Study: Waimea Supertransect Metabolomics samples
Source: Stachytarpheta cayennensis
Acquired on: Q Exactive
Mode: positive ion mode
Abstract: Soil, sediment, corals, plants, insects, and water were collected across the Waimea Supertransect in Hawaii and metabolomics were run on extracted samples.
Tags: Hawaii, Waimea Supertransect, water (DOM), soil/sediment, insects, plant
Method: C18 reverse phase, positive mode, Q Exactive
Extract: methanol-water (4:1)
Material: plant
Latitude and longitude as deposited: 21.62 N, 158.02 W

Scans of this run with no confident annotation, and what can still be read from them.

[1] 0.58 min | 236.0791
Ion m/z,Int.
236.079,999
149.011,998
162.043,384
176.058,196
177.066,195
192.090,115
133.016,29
Precursor loses CO2 to 192.090, C2H4O2 to 176.058.

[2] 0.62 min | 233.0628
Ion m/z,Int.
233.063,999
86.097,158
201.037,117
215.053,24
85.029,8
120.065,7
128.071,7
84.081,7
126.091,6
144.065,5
Precursor loses H2O to 215.053, CH4O to 201.037.

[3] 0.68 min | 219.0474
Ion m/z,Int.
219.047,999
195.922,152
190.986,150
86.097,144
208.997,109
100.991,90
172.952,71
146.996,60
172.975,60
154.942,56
No annotation.
